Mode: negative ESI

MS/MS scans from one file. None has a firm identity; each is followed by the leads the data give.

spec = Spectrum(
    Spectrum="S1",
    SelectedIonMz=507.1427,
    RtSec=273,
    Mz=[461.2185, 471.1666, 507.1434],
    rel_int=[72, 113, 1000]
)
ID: Ion C25H28ClO9-, likely [M+Cl]- of C25H28O9; structure open. Another ion of the same compound would help confirm this.
Assigned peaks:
- 471.1666: C25H27O9- (loss of HCl)
- 507.1434: precursor

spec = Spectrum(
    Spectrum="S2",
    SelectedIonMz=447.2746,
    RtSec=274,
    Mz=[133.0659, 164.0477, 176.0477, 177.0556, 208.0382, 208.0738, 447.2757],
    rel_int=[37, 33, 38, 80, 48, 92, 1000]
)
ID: [M-H]- of C26H40O6; best candidate, uncertain: COC(=O)C1=C(C)C(C)(CC=C(C)CCC=C(C)CCC(O)C(C)(C)O)C(=O)C(C)=C1O.
Structure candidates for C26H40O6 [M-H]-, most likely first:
- COC(=O)C1=C(C)C(C)(CC=C(C)CCC=C(C)CCC(O)C(C)(C)O)C(=O)C(C)=C1O 50%
- COC(=O)C1=C(C)C(C)(CC=C(C)CCC2C(C)(O)CCC(O)C2(C)C)C(=O)C(C)=C1O 7%
- not listed 43%
Assigned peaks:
- 133.0659: C9H9O-
- 164.0477: C9H8O3-•
- 176.0477: C10H8O3-•
- 177.0556: C10H9O3-
- 208.0382: C10H8O5-•
- 208.0738: C11H12O4-•
- 447.2757: precursor

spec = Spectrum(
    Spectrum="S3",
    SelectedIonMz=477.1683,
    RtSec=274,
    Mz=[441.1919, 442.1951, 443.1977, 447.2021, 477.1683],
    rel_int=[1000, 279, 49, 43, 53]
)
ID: Ion formula probably C25H30ClO7-.
Assigned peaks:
- 441.1919: C25H29O7- (loss of HCl)
- 477.1683: precursor

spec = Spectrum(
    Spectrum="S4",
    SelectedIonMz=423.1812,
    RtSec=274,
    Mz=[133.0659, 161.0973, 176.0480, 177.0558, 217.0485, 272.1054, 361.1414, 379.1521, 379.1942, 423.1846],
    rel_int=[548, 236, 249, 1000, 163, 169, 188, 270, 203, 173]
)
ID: Ion C25H27O6-, likely [M-H]- of C25H28O6; structure open.
Assigned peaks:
- 133.0659: C9H9O-
- 161.0973: C11H13O-
- 176.0480: C10H8O3-•
- 177.0558: C10H9O3-
- 272.1054: C16H16O4-•
- 423.1846: precursor

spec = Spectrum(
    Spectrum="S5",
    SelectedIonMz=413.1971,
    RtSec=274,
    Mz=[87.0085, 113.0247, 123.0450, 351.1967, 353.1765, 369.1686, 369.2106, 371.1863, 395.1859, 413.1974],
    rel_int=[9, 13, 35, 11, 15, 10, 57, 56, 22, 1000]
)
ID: Composition C24H29O6-; not identified further.
Assigned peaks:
- 87.0085: C3H3O3-
- 113.0247: C5H5O3-
- 123.0450: C7H7O2-
- 351.1967: C23H27O3- (loss of CH2O3)
- 353.1765: C22H25O4- (loss of C2H4O2)
- 371.1863: C22H27O5- (loss of C2H2O)
- 395.1859: C24H27O5- (loss of H2O)
- 413.1974: precursor

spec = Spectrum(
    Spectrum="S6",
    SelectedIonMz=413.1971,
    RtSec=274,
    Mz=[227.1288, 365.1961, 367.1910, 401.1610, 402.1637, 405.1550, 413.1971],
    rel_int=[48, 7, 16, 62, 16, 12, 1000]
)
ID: Ion formula probably C24H29O6-.

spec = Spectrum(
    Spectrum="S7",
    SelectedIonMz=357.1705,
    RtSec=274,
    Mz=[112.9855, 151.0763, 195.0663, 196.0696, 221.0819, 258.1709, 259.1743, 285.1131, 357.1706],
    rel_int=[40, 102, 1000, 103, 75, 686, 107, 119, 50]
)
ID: Ion C21H25O5-, likely [M-H]- of C21H26O5; structure open.
Assigned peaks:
- 151.0763: C9H11O2-
- 195.0663: C10H11O4-
- 221.0819: C12H13O4-
- 285.1131: C17H17O4- (loss of C4H8O)
- 357.1706: precursor

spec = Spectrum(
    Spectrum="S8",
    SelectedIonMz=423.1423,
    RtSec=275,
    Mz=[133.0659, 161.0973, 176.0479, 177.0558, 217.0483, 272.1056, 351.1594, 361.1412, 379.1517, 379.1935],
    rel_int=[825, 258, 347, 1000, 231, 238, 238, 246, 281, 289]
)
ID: Likely 4-O-Demethylimbricaric acid, CCCCCc1cc(O)cc(O)c1C(=O)Oc1cc(O)c(C(=O)O)c(CCC)c1 or a close isomer (C22H26O7, [M+Na-2H]-). Another ion of the same compound would help confirm this.
Assigned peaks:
- 133.0659: C9H9O-
- 161.0973: C11H13O-
- 176.0479: C10H8O3-•
- 177.0558: C10H9O3-
- 217.0483: C10H10NaO4-
- 272.1056: C16H16O4-•
- 361.1412: C21H22NaO4- (loss of CH2O3)
- 379.1517: C21H24NaO5- (loss of CO2)

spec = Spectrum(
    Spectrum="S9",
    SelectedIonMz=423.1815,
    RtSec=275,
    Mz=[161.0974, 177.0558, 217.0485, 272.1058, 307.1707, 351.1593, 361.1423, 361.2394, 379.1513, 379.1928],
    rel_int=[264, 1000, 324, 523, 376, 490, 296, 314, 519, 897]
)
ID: Ion C25H27O6-, likely [M-H]- of C25H28O6; structure open.
Assigned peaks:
- 161.0974: C11H13O-
- 177.0558: C10H9O3-
- 272.1058: C16H16O4-•
- 307.1707: C21H23O2-
- 351.1593: C22H23O4- (loss of C3H4O2)

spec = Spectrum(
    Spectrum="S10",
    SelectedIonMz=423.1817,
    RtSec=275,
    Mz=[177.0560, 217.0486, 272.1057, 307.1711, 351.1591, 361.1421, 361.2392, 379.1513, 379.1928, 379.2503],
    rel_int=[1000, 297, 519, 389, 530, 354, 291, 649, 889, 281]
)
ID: Ion C25H27O6-, likely [M-H]- of C25H28O6; structure open.

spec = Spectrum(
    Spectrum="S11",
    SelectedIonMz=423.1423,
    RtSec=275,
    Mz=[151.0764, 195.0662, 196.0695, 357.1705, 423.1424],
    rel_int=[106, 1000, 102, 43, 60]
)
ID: Likely 4-O-Demethylimbricaric acid, CCCCCc1cc(O)cc(O)c1C(=O)Oc1cc(O)c(C(=O)O)c(CCC)c1 or a close isomer (C22H26O7, [M+Na-2H]-). Another ion of the same compound would help confirm this.
Assigned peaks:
- 151.0764: C9H11O2-
- 195.0662: C10H11O4-
- 423.1424: precursor

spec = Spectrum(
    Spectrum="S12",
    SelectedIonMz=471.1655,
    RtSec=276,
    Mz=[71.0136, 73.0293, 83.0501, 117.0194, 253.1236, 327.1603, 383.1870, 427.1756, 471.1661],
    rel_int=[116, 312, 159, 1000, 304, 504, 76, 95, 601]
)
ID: Ion formula probably C25H27O9-.
Assigned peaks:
- 71.0136: C3H3O2-
- 73.0293: C3H5O2-
- 83.0501: C5H7O-
- 117.0194: C4H5O4-
- 253.1236: C17H17O2-
- 327.1603: C20H23O4-
- 383.1870: C23H27O5- (loss of C2O4)
- 427.1756: C24H27O7- (loss of CO2)
- 471.1661: precursor

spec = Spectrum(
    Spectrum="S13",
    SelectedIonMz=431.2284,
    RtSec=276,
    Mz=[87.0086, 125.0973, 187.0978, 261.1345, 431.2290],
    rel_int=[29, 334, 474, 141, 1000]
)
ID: Ion formula probably C21H35O9-.
Assigned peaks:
- 87.0086: C3H3O3-
- 125.0973: C8H13O-
- 187.0978: C9H15O4-
- 261.1345: C12H21O6-
- 431.2290: precursor

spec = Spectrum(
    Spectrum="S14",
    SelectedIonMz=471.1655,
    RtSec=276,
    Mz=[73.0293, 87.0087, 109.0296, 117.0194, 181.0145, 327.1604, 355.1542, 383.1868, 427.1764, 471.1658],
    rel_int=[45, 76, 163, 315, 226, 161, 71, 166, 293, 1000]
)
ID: Ion formula probably C25H27O9-.
Assigned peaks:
- 73.0293: C3H5O2-
- 87.0087: C3H3O3-
- 109.0296: C6H5O2-
- 117.0194: C4H5O4-
- 181.0145: C8H5O5-
- 327.1604: C20H23O4-
- 355.1542: C21H23O5-
- 383.1868: C23H27O5- (loss of C2O4)
- 427.1764: C24H27O7- (loss of CO2)
- 471.1658: precursor

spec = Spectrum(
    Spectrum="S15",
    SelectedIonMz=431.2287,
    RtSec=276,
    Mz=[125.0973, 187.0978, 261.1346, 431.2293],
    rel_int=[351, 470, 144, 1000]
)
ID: Ion formula probably C21H35O9-.
Assigned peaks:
- 125.0973: C8H13O-
- 187.0978: C9H15O4-
- 261.1346: C12H21O6-
- 431.2293: precursor

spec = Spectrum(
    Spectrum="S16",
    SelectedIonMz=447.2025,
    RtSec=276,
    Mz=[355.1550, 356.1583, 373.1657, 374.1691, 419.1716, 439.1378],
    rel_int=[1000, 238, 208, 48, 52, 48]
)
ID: Ion formula probably C24H31O8-.
Assigned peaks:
- 355.1550: C21H23O5- (loss of C3H8O3)
- 373.1657: C21H25O6- (loss of C3H6O2)
- 419.1716: C22H27O8- (loss of C2H4)

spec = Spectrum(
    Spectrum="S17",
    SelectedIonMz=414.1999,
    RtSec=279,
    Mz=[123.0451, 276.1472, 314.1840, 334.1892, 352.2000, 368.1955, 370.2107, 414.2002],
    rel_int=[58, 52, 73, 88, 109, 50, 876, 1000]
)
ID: Composition C24H29O6-; not identified further. The selected precursor is its M+1 isotope peak.

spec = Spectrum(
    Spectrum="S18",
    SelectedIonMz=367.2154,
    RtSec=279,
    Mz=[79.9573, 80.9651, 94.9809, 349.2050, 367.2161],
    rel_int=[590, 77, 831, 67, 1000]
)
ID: Ion formula probably C17H35O6S-.
Structure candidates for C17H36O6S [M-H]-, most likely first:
- 3-(2-dodecoxyethoxy)-2-hydroxypropane-1-sulfonic acid, CCCCCCCCCCCCOCCOCC(O)CS(=O)(=O)O 18%
- CCCCCCCCCCCCC(O)COCC(O)CS(=O)(=O)O (in silico) 4%
- not listed 78%
Assigned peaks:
- 80.9651: HO3S-
- 94.9809: CH3O3S-
- 349.2050: C17H33O5S- (loss of H2O)
- 367.2161: precursor

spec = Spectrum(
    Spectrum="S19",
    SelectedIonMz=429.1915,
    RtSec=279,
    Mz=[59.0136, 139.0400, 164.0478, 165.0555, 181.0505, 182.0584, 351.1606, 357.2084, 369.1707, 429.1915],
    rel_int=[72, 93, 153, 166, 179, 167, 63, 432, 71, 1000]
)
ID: Composition C24H29O7-; not identified further.
Assigned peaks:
- 59.0136: C2H3O2-
- 139.0400: C7H7O3-
- 164.0478: C9H8O3-•
- 165.0555: C9H9O3-
- 181.0505: C9H9O4-
- 182.0584: C9H10O4-•
- 351.1606: C22H23O4- (loss of C2H6O3)
- 369.1707: C22H25O5- (loss of C2H4O2)
- 429.1915: precursor

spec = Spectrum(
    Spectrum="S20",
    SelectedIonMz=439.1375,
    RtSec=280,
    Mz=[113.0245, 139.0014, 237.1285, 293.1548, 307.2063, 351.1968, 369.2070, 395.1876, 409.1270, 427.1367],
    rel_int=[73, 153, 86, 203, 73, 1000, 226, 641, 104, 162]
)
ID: Ion formula probably C22H24NaO8-. Another ion of the same compound would help confirm this. Some main peaks are unassigned, so the spectrum may be mixed.

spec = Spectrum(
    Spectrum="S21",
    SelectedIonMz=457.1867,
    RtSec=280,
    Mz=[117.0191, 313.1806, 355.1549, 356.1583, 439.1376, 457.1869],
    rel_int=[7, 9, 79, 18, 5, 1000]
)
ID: Ion formula probably C25H29O8-.
Assigned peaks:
- 117.0191: C4H5O4-
- 313.1806: C20H25O3-
- 355.1549: C21H23O5-
- 457.1869: precursor

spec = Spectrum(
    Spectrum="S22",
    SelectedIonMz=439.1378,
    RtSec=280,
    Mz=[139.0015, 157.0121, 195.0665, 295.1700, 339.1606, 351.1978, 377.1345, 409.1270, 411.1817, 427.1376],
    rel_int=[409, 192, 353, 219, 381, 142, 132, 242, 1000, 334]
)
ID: Ion C22H24NaO8-, likely [M+Na-2H]- of C22H26O8; structure open. Another ion of the same compound would help confirm this.
Assigned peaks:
- 139.0015: C4H4NaO4-
- 157.0121: C4H6NaO5-
- 195.0665: C10H11O4-
- 409.1270: C21H22NaO7- (loss of CH2O)

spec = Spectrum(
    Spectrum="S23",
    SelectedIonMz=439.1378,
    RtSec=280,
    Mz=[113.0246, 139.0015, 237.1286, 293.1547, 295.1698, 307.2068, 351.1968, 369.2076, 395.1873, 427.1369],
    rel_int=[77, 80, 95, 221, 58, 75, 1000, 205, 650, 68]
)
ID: Composition C22H24NaO8-; not identified further. Another ion of the same compound would help confirm this. Some main peaks are unassigned, so the spectrum may be mixed.

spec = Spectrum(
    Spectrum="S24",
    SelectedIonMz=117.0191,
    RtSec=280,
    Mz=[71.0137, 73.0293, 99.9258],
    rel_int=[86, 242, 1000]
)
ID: Ion formula probably C4H5O4-.

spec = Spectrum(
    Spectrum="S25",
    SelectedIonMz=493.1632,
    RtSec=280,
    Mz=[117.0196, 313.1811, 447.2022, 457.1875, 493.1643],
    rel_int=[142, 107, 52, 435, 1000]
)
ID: Ion formula probably C25H30ClO8-.
Structure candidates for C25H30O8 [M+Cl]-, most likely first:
- CC12C=CC(=O)C=C1CCC1C2C(=O)CC2(C)C1CCC2(O)C(=O)COC(=O)CCC(=O)O 15%
- not listed 85%
Assigned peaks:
- 117.0196: C4H5O4-
- 313.1811: C20H25O3-
- 457.1875: C25H29O8- (loss of HCl)
- 493.1643: precursor

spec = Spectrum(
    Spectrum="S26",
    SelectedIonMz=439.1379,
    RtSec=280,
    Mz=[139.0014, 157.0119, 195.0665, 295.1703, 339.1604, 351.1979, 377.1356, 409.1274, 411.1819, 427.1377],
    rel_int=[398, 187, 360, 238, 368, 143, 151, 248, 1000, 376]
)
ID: Ion C22H24NaO8-, likely [M+Na-2H]- of C22H26O8; structure open. Another ion of the same compound would help confirm this.
Assigned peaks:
- 139.0014: C4H4NaO4-
- 157.0119: C4H6NaO5-
- 195.0665: C10H11O4-
- 409.1274: C21H22NaO7- (loss of CH2O)

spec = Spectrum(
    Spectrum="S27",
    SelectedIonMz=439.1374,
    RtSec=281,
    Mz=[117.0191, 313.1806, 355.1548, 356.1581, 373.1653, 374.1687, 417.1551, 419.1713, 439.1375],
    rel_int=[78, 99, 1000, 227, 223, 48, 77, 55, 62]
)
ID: Ion C22H24NaO8-, likely [M+Na-2H]- of C22H26O8; structure open. Another ion of the same compound would help confirm this.
Assigned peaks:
- 117.0191: C4H5O4-
- 355.1548: C21H23O5- (loss of CHNaO3)
- 439.1375: precursor

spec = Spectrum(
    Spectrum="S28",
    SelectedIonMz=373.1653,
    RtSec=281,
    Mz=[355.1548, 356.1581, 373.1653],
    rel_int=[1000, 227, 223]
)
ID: Ion C21H25O6-, likely [M-H]- of C21H26O6; structure open.
Assigned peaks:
- 355.1548: C21H23O5- (loss of H2O)
- 373.1653: precursor

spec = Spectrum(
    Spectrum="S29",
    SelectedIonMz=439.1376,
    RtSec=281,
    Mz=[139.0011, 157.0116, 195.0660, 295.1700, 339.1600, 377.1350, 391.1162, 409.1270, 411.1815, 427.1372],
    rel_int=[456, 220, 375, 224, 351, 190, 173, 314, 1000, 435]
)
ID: Ion C22H24NaO8-, likely [M+Na-2H]- of C22H26O8; structure open. Another ion of the same compound would help confirm this.
Assigned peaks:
- 139.0011: C4H4NaO4-
- 157.0116: C4H6NaO5-
- 195.0660: C10H11O4-
- 391.1162: C21H20NaO6- (loss of CH4O2)
- 409.1270: C21H22NaO7- (loss of CH2O)

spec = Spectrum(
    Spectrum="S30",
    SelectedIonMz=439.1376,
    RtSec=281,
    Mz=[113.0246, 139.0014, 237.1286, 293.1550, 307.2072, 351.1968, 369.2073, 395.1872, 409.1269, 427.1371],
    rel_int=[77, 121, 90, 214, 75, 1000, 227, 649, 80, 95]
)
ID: Ion formula probably C22H24NaO8-. Another ion of the same compound would help confirm this. Some main peaks are unassigned, so the spectrum may be mixed.

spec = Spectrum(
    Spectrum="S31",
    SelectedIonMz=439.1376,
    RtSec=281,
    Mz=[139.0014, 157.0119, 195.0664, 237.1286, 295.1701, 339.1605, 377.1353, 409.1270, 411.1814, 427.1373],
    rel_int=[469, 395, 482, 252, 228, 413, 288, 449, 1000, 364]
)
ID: Ion C22H24NaO8-, likely [M+Na-2H]- of C22H26O8; structure open. Another ion of the same compound would help confirm this.
Assigned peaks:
- 139.0014: C4H4NaO4-
- 157.0119: C4H6NaO5-
- 195.0664: C10H11O4-
- 237.1286: C17H17O-
- 409.1270: C21H22NaO7- (loss of CH2O)

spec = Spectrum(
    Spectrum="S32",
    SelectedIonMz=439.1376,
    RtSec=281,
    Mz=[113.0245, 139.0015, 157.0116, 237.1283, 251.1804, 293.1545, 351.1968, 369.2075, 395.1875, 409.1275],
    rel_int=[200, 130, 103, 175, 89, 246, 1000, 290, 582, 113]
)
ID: Ion formula probably C22H24NaO8-. Another ion of the same compound would help confirm this. Some main peaks are unassigned, so the spectrum may be mixed.

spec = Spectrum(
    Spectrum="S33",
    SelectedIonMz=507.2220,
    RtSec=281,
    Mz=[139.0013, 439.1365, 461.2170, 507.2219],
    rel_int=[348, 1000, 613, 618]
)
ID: Composition C26H35O10-; not identified further. Another ion of the same compound would help confirm this.

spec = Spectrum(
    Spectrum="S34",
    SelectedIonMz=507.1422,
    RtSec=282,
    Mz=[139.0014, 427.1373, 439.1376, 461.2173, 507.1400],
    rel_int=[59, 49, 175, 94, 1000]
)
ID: Ion formula probably C25H28ClO9-. Another ion of the same compound would help confirm this.
